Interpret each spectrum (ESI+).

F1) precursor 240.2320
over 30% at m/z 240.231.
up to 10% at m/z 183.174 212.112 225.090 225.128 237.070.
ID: Tentative composition C15H30NO+. May be an in-source fragment. tR 7.5 min.

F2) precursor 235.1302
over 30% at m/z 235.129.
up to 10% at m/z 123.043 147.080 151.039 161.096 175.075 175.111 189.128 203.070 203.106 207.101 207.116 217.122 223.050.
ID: Tentative composition C12H20NaO3+. tR 7.5 min.

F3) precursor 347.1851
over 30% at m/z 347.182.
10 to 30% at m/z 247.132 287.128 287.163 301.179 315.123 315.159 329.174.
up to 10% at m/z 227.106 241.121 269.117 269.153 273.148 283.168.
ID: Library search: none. Formula: undetermined. Losses from the precursor: H2O to 329.174, CH4O to 315.159, CH2O2 to 301.179, C2H4O2 to 287.163. tR 7.5 min.

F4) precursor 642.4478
over 30% at m/z 164.143 [C11H18N+] 166.122 [C10H16NO+] 606.424 [C37H56N3O4+ (loss of 2 H2O)] 624.435 [C37H58N3O5+ (loss of H2O)] 642.446 [precursor].
10 to 30% at m/z 98.096 [C6H12N+] 150.128 [C10H16N+] 168.138 [C10H18NO+] 272.200 [C18H26NO+] 290.210 [C18H28NO2+] 318.205 [C19H28NO3+].
up to 10% at m/z 162.127 [C11H16N+] 182.153 [C11H20NO+] 527.341.
ID: Tentative composition C37H60N3O6+. Estimated probability 0.80. tR 7.6 min.

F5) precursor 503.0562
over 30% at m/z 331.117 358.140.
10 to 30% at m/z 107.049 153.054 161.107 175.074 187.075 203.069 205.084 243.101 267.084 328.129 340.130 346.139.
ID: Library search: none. Formula: undetermined. Low-mass fragments fit 161.107 C10H13N2+, 153.054 C8H9O3+, 107.049 C7H7O+. tR 7.7 min.

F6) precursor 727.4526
over 30% at m/z 727.451 [precursor].
10 to 30% at m/z 709.440 [C41H61N2O8+ (loss of H2O)].
up to 10% at m/z 156.102 [C8H14NO2+] 184.073 215.110 288.299 339.722 349.183 411.138 [C18H23N2O9+] 429.148 597.844 691.427 [C41H59N2O7+ (loss of 2 H2O)] 692.426 710.443.
ID: Ion C41H63N2O9+, likely [M+H]+ of C41H62N2O9; structure open. This scan alone may not settle the call. Estimated probability 0.71. tR 7.7 min.

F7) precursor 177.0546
over 30% at m/z 149.023 [C8H5O3+ (loss of C2H4)].
up to 10% at m/z 167.033.
ID: [M+H-H2O]+ of C10H10O4; best candidate, uncertain: Monoethyl phthalate, CCOC(=O)c1ccccc1C(=O)O. Estimated probability 0.63. tR 7.8 min.
Candidates for C10H10O4 [M+H-H2O]+, with the chance of each: Monoethyl phthalate, CCOC(=O)c1ccccc1C(=O)O 0.63; other 0.37

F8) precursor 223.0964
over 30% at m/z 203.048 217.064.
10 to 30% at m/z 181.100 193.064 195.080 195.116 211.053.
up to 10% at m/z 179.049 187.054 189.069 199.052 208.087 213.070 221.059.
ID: Composition C12H15O4+; not identified further. This scan alone may not settle the call. tR 7.8 min.

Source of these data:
Source given for the study: environmental samples
Mass spectrometer: LTQ Orbitrap Elite
Material: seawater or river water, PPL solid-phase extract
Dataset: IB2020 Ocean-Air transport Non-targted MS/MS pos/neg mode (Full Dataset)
